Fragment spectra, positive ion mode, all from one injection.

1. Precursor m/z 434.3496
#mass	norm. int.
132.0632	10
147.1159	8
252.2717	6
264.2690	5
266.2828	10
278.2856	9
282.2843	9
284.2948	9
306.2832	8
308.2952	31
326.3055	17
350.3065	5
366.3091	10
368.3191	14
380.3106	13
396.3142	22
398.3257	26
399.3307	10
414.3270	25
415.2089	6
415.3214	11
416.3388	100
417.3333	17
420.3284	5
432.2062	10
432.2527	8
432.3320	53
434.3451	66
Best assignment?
The ion is C23H48NO6+. Observed at 418 s.

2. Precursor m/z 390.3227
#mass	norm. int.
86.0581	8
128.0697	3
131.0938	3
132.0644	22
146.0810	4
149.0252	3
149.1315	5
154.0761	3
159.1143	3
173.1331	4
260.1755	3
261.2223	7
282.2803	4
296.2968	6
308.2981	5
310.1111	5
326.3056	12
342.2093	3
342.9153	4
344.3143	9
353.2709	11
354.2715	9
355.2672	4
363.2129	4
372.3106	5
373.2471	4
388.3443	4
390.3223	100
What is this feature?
Tentative composition C21H44NO5+. Observed at 419 s.

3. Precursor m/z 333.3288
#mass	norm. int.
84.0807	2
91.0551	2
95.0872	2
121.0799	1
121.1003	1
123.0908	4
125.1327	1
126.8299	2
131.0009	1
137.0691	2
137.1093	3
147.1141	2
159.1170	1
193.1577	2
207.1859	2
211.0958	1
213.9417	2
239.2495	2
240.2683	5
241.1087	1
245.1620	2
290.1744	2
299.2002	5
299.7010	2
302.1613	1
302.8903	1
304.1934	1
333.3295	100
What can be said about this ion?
Low-mass fragments fit 125.1327 C9H17+, 123.0908 C7H11N2+, 121.1003 C9H13+, 91.0551 C7H7+, 84.0807 C5H10N+. Commonly read as 91.0551 (benzyl or tropylium), 84.0807 (lysine or pipecolate immonium), though other structures fit. Observed at 499 s.

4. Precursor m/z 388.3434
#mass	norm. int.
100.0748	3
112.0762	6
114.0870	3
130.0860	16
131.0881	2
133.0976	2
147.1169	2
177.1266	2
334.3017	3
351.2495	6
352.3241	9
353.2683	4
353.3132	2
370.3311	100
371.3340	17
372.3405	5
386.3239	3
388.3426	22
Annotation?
C22H46NO4+; most likely C22H45NO4 as [M+H]+. No structure assigned. Observed at 424 s.
Peak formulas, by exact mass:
  388.3426 = C22H46NO4+ (precursor)
  370.3311 = C22H44NO3+
  130.0860 = C6H12NO2+
  112.0762 = C6H10NO+

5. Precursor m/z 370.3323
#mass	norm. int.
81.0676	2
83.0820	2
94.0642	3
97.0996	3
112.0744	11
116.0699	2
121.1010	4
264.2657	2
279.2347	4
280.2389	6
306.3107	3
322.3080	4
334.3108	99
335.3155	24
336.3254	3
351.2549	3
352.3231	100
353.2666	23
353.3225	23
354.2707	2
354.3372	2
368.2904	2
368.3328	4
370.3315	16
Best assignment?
The ion is C22H44NO3+. Observed at 453 s.

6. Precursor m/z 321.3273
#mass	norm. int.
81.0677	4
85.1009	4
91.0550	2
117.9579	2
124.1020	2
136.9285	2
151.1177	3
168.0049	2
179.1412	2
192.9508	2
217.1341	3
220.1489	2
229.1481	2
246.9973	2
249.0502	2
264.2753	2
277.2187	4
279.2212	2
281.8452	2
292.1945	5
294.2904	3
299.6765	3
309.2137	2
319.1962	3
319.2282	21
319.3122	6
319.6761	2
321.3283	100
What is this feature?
Low-mass fragments fit 91.0550 C7H7+, 85.1009 C6H13+. Observed at 506 s.

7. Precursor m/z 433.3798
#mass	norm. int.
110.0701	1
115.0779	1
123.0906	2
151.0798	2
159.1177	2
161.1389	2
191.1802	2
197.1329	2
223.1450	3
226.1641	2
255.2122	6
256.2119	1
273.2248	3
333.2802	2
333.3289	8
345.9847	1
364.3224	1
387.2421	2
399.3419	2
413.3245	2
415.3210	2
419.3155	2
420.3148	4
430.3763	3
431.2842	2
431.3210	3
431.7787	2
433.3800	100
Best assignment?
Tentative composition C27H49N2O2+. Observed at 493 s.

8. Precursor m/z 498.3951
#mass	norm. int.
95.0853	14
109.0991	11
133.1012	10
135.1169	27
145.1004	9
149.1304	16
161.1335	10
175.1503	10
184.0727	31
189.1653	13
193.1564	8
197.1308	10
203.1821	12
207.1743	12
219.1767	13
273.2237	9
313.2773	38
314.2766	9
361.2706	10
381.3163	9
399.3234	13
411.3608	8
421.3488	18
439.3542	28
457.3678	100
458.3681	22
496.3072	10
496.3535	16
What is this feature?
Low-mass fragments fit 145.1004 C11H13+, 135.1169 C10H15+, 133.1012 C10H13+, 95.0853 C7H11+. Observed at 440 s.

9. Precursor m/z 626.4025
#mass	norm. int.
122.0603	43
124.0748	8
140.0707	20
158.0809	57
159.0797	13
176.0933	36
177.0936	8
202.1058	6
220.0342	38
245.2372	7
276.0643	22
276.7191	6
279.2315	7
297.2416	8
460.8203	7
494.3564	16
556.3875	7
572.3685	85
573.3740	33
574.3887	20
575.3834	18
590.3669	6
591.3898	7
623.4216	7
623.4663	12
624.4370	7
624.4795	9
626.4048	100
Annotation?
Precursor loses 3 H2O to 572.3685, C5H8O4 to 494.3564. Low-mass fragments fit 140.0707 C7H10NO2+, 122.0603 C7H8NO+. Observed at 568 s.

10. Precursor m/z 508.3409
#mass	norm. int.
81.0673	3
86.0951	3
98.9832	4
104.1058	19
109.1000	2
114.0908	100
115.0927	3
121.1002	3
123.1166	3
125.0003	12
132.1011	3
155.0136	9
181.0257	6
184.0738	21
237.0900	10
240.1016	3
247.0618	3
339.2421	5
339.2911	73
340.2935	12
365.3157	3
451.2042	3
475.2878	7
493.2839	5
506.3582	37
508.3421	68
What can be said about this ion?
C25H51NO7P+; most likely C25H50NO7P as [M+H]+. No structure assigned. Class: Glycerophospholipids. Observed at 488 s.
Peak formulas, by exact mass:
  508.3421 = C25H51NO7P+ (precursor)
  184.0738 = C5H15NO4P+
  181.0257 = C5H10O5P+
  125.0003 = C2H6O4P+
  114.0908 = C6H12NO+

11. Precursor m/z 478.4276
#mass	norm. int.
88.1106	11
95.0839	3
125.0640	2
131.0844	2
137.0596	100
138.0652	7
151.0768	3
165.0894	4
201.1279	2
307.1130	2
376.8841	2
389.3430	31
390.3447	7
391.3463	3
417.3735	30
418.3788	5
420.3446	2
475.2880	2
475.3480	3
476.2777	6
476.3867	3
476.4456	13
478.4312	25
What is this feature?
Tentative composition C30H56NO3+. Observed at 638 s.
Peak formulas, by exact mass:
  417.3735 = C28H49O2+
  389.3430 = C26H45O2+
  137.0596 = C8H9O2+

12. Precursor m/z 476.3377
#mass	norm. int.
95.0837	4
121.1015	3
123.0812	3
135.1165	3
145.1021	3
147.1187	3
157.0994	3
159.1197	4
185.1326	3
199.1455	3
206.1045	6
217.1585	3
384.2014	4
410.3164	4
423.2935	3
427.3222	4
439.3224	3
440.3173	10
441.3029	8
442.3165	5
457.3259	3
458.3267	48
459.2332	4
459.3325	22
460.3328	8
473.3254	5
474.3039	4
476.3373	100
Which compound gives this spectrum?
Tentative composition C28H46NO5+. Observed at 364 s.
Peak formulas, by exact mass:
  476.3373 = C28H46NO5+ (precursor)
  458.3267 = C28H44NO4+
  440.3173 = C28H42NO3+
  217.1585 = C15H21O+
  185.1326 = C14H17+
  145.1021 = C11H13+
  135.1165 = C10H15+
  123.0812 = C8H11O+
  121.1015 = C9H13+

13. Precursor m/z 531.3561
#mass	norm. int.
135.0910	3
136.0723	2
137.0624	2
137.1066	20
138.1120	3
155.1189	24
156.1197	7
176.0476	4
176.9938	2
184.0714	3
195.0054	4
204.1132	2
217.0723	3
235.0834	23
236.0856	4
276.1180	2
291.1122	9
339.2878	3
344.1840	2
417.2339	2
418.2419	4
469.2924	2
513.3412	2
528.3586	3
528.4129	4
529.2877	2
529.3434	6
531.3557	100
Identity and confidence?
Low-mass fragments fit 137.1066 C8H13N2+, 135.0910 C8H11N2+. Observed at 490 s.

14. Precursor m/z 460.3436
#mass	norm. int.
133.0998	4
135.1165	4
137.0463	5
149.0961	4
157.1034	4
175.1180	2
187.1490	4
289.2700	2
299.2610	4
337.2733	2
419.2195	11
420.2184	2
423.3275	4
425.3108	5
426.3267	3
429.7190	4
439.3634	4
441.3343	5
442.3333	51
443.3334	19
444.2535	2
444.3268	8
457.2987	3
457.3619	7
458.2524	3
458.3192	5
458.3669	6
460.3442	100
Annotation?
Tentative composition C28H46NO4+. Observed at 423 s.
Peak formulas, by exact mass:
  460.3442 = C28H46NO4+ (precursor)
  442.3333 = C28H44NO3+
  337.2733 = C21H37O3+
  187.1490 = C14H19+
  149.0961 = C10H13O+
  137.0463 = C7H7NO2+•
  135.1165 = C10H15+

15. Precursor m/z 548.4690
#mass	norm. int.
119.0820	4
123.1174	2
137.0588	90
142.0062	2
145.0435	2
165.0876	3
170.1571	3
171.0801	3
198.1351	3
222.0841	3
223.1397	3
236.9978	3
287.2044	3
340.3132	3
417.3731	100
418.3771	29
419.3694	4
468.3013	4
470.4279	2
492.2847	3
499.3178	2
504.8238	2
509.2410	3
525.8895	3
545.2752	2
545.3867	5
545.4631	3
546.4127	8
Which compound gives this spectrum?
Tentative composition C34H62NO4+. Observed at 657 s.
Peak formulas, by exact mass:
  417.3731 = C28H49O2+
  137.0588 = C8H9O2+

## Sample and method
Species: Mus musculus
Acquired on: maXis
Preparation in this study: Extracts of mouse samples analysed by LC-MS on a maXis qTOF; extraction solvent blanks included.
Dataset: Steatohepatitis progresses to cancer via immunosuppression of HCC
